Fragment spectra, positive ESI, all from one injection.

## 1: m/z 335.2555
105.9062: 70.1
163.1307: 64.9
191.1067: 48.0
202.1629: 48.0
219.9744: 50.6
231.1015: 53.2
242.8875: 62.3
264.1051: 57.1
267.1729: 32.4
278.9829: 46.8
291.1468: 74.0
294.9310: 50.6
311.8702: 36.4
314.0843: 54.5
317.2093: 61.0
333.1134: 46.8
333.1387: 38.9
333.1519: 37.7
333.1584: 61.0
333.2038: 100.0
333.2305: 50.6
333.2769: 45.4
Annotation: Best ion formula, uncertain: C19H36NaO3+. Another ion of the same compound would help confirm this. Some main peaks are unassigned, so the spectrum may be mixed. Observed at 5.5 min.

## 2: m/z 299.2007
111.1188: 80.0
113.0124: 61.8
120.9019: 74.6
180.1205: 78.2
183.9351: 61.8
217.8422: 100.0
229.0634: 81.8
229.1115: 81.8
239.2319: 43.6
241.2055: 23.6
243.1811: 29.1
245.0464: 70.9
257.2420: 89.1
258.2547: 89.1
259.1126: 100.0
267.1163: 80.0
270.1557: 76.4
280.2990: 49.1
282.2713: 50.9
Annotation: Best ion formula, uncertain: C18H28NaO2+. Another ion of the same compound would help confirm this. Observed at 6.1 min.

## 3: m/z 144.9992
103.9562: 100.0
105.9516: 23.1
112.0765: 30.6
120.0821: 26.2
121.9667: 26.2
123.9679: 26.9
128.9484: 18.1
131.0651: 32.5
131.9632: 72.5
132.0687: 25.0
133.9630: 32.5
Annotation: Reads as inorganic or metal-containing ion. (p = 0.80). Observed at 6.5 min.

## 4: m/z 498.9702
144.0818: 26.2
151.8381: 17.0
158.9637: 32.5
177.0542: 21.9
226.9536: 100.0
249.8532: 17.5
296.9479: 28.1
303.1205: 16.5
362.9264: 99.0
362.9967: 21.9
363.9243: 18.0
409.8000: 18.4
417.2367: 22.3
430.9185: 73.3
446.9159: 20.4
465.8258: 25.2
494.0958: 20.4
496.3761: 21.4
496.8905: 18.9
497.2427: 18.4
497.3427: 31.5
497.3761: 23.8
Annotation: Reads as inorganic or metal-containing ion. (p = 0.65). Observed at 9.1 min.

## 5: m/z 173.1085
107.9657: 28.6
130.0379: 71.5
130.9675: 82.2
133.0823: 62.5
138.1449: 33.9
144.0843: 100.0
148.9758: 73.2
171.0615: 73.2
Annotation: Best ion formula, uncertain: C11H13N2+. Observed at 9.2 min.

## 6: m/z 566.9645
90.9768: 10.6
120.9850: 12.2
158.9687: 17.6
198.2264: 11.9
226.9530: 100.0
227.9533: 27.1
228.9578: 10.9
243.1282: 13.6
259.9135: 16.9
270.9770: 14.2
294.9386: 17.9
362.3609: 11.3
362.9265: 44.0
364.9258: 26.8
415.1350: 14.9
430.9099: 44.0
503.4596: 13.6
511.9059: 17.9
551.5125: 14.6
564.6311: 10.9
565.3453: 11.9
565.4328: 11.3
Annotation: Reads as inorganic or metal-containing ion. (p = 0.65). Observed at 9.9 min.

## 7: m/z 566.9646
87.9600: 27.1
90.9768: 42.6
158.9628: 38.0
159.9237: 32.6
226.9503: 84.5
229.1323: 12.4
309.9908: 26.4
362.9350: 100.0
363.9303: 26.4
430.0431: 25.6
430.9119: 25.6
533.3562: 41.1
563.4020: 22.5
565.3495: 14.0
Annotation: Reads as inorganic or metal-containing ion. (p = 0.65). Observed at 10.0 min.

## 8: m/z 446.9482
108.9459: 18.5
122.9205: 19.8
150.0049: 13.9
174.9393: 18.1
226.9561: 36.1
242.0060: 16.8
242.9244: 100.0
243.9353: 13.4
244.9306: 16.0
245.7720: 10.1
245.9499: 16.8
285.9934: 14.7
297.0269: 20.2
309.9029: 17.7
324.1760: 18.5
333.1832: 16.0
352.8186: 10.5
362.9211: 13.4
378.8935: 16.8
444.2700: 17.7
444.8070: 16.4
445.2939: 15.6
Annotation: Reads as inorganic or metal-containing ion. (p = 0.65). Observed at 10.1 min.

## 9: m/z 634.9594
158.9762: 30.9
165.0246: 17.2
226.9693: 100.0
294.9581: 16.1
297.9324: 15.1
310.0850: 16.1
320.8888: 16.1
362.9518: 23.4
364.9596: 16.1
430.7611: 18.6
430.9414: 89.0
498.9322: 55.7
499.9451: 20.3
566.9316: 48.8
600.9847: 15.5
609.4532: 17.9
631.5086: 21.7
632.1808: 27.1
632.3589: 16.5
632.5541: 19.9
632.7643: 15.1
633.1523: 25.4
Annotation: Reads as inorganic or metal-containing ion. (p = 0.65). Observed at 10.1 min.

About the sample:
Species named by the depositors: Homo sapiens
MS platform: maXis
Project: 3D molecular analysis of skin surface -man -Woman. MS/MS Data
